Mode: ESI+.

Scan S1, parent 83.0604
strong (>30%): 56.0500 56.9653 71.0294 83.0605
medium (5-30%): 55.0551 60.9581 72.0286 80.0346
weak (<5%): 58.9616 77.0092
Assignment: Ion formula C4H7N2+; adduct and structure open. A better scan would help confirm this. tR 3.9 min.

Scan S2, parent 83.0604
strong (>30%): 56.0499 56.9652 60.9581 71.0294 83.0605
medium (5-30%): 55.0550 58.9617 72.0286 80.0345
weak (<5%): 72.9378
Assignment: Ion formula C4H7N2+; adduct and structure open. A better scan would help confirm this. tR 4.2 min.

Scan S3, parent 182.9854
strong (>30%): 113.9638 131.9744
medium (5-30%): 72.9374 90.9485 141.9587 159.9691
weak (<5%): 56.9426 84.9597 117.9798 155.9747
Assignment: Likely inorganic or metal-containing ion. Confidence 0.80. tR 4.3 min.

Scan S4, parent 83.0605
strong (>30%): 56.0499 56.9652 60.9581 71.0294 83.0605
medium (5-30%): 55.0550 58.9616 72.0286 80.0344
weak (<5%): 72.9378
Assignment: Ion formula C4H7N2+; adduct and structure open. A better scan would help confirm this. Much of the strong signal is not assigned to this ion. tR 4.4 min.

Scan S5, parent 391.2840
strong (>30%): 159.1168 [C12H15+] 355.2630 [C24H35O2+] 356.2665
medium (5-30%): 81.0700 [C6H9+] 133.1014 [C10H13+] 147.1170 [C11H15+] 161.1324 [C12H17+] 173.1326 [C13H17+] 337.2519 [C24H33O+] 373.2736 [C24H37O3+]
Assignment: Likely cholic acid, CC(CCC(=O)O)C1CCC2C3C(O)CC4CC(O)CCC4(C)C3CC(O)C12C or a close isomer (C24H40O5, [M+H-H2O]+). Confidence 0.74. tR 4.0 min.
Candidates, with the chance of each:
cholic acid, CC(CCC(=O)O)C1CCC2C3C(O)CC4CC(O)CCC4(C)C3CC(O)C12C as [M+H-H2O]+, p=0.35
CC(CCC(=O)O)C1CCC2C3CCC4CC(O)CCC4(C)C34OC4CC12C as [M+H]+, p=0.04
3beta-Hydroxy-11-oxo-5beta-cholan-24-oic Acid, CC(CCC(=O)O)C1CCC2C3CCC4CC(O)CCC4(C)C3C(=O)CC12C as [M+H]+, p=0.04
CC(CCC(=O)O)C1CCC2C3C(O)CC4CC(O)CCC4(C)C3C(O)CC12C as [M+H-H2O]+, p=0.04
3alpha,12alpha,15alpha-Trihydroxy-5beta-cholan-24-oic Acid, CC(CCC(=O)O)C1CC(O)C2C3CCC4CC(O)CCC4(C)C3CC(O)C12C as [M+H-H2O]+, p=0.04
not listed, p=0.49

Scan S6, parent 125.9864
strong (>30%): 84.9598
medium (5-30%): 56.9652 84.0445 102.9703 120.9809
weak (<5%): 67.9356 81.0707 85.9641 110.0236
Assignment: Likely calcium adduct ion: CaC3H4NO2+. Confidence 0.65. tR 4.5 min.

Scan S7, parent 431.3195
strong (>30%): 395.2946 [C24H43O2S+] 413.3054 [C24H45O3S+] 414.3086
medium (5-30%): 81.0700 [C6H9+] 95.0855 [C7H11+] 121.1013 [C9H13+] 137.0461 145.1014 [C11H13+] 159.1168 [C12H15+] 415.3206
Assignment: Ion formula probably C24H47O4S+. Possibly formed in the source. Confidence 0.70. tR 4.5 min.

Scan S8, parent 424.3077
strong (>30%): 93.0699 [C7H9+] 95.0855 [C7H11+] 353.2472 [C24H33O2+] 355.2626 371.2578 [C24H35O3+] 373.2734 405.2635 406.2670
medium (5-30%): 335.2364 [C24H31O+] 342.2506
Assignment: Ion C24H42NO5+, likely [M+NH4]+ of C24H38O5; structure open. Confidence 0.93. tR 4.3 min.
Candidates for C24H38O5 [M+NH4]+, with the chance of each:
3-Dehydrocholic acid, CC(CCC(=O)O)C1CCC2C3C(O)CC4CC(=O)CCC4(C)C3CC(O)C12C, p=0.16
not listed, p=0.84

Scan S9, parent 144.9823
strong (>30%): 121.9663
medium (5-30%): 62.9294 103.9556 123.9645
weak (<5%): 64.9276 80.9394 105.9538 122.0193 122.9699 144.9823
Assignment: Likely inorganic or metal-containing ion. Confidence 0.80. tR 4.1 min.

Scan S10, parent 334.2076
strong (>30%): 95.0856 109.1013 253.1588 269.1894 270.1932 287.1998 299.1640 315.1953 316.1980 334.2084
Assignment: Ion formula probably C20H29O4+. The selected precursor is its M+1 isotope peak. Confidence 0.52. tR 4.1 min.

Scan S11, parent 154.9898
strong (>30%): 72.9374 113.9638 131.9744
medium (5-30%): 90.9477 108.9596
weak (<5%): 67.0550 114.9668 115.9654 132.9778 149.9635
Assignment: Likely inorganic or metal-containing ion. Confidence 0.80. tR 4.4 min.

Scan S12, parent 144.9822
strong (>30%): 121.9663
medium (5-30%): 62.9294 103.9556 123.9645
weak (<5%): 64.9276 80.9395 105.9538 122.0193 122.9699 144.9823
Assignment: Likely inorganic or metal-containing ion. Confidence 0.80. tR 4.4 min.

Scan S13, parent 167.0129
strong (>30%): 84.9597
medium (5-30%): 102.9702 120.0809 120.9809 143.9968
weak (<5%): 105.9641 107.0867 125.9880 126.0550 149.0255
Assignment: Likely inorganic or metal-containing ion. Confidence 0.80. tR 4.5 min.

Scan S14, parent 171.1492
strong (>30%): 72.0446 [C3H6NO+] 89.0709 [C3H9N2O+] 171.1491 [C9H19N2O+ (precursor)]
medium (5-30%): 55.0547 [C4H7+] 83.0856 [C6H11+] 122.0193 130.9684 132.0037 148.9774 150.0141
Assignment: [M+H]+ of C9H18N2O; best candidate, uncertain: 3-Cyclohexyl-1,1-dimethylurea, CN(C)C(=O)NC1CCCCC1. Confidence 0.62. tR 4.2 min.
Candidates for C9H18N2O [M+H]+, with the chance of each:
3-Cyclohexyl-1,1-dimethylurea, CN(C)C(=O)NC1CCCCC1, p=0.62
not listed, p=0.38

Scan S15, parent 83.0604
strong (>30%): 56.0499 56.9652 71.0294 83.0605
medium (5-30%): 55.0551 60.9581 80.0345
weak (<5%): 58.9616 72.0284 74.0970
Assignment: Ion formula C4H7N2+; adduct and structure open. A better scan would help confirm this. tR 4.0 min.

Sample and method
Sample origin: Mus musculus
Acquired on: Q-Exactive
Preparation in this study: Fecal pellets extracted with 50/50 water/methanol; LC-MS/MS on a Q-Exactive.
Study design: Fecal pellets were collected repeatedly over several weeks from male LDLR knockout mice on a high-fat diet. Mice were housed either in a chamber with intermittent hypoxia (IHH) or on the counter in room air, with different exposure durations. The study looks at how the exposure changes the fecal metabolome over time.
Sample metadata: treatment: room air control; medium: high-fat diet; cage: 7; time: collection 8; setting: On counter; genotype: LDLR knockout; latitude and longitude as deposited: 32.84 N, 117.26 W; dose: 6 weeks; extract: 50/50 water/methanol; material: feces
Data set: Mouse Fecal Metabolites
Keywords: Mouse, Fecal, Feces
